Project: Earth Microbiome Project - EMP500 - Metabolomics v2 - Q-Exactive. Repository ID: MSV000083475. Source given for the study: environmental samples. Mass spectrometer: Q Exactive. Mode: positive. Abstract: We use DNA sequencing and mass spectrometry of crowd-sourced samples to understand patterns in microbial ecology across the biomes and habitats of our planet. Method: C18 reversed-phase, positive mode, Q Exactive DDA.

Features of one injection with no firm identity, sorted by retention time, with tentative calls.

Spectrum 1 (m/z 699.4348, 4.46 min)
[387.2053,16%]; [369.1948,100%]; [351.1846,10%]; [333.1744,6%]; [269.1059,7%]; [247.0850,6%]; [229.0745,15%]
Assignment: Candidate ion formulas, none certain: C39H65NaO7P+ 0.18.

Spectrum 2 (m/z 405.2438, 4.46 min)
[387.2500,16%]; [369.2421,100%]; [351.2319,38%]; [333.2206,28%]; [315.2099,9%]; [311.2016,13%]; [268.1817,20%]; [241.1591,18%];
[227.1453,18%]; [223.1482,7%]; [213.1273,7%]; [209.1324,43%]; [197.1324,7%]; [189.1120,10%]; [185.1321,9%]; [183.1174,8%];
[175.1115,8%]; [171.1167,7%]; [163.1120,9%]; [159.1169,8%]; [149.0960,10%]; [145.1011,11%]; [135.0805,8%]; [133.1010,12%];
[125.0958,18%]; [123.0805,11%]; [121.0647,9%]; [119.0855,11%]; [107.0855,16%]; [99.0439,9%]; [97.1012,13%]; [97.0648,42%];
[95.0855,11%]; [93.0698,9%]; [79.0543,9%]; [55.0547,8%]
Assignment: Likely formula C21H34F2O5 ([M+H]+, ion C21H35F2O5+). This scan alone may not settle the call.
Chance of each structure for C21H34F2O5 [M+H]+: cobiprostone, CCC(C)CC(F)(F)C1(O)CCC2C(CC(=O)C2CCCCCCC(=O)O)O1 (0.29); none of these (0.71)
Peak assignments: 55.0547 = C4H7+; 79.0543 = C6H7+; 93.0698 = C7H9+; 95.0855 = C7H11+; 97.0648 = C6H9O+; 97.1012 = C7H13+; 99.0439 = C5H7O2+; 107.0855 = C8H11+; 119.0855 = C9H11+; 121.0647 = C8H9O+; 123.0805 = C8H11O+; 125.0958 = C8H13O+; 133.1010 = C10H13+; 135.0805 = C9H11O+; 145.1011 = C11H13+; 149.0960 = C10H13O+; 159.1169 = C12H15+; 171.1167 = C13H15+; 175.1115 = C12H15O+; 185.1321 = C14H17+; 189.1120 = C9H17O4+; 197.1324 = C15H17+; 209.1324 = C16H17+; 213.1273 = C15H17O+; 223.1482 = C14H20FO+; 227.1453 = C10H21F2O3+; 241.1591 = C14H22FO2+; 268.1817 = C19H24O+•; 311.2016 = C18H28FO3+ (C3H7FO2 lost); 351.2319 = C21H32FO3+ (H3FO2 lost)

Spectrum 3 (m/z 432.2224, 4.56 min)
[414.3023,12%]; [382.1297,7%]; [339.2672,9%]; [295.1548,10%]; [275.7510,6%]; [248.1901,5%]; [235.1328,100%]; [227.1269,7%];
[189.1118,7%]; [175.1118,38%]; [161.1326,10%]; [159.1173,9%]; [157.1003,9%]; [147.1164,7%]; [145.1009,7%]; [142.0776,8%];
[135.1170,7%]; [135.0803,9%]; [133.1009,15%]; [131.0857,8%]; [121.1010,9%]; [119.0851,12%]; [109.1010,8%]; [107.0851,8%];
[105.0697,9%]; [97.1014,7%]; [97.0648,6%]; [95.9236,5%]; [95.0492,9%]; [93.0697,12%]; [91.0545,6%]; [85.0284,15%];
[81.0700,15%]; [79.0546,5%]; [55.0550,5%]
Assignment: Best ion formula, uncertain: C20H34NO9+.
Peak assignments: 55.0550 = C4H7+; 79.0546 = C6H7+; 81.0700 = C6H9+; 85.0284 = C4H5O2+; 91.0545 = C7H7+; 93.0697 = C7H9+; 95.0492 = C6H7O+; 97.0648 = C6H9O+; 97.1014 = C7H13+; 105.0697 = C8H9+; 107.0851 = C8H11+; 109.1010 = C8H13+; 119.0851 = C9H11+; 121.1010 = C9H13+; 131.0857 = C10H11+; 133.1009 = C10H13+; 135.0803 = C9H11O+; 135.1170 = C10H15+; 145.1009 = C11H13+; 147.1164 = C11H15+; 157.1003 = C12H13+; 159.1173 = C12H15+; 161.1326 = C12H17+; 175.1118 = C12H15O+; 189.1118 = C9H17O4+; 227.1269 = C12H19O4+; 235.1328 = C14H19O3+; 295.1548 = C16H23O5+
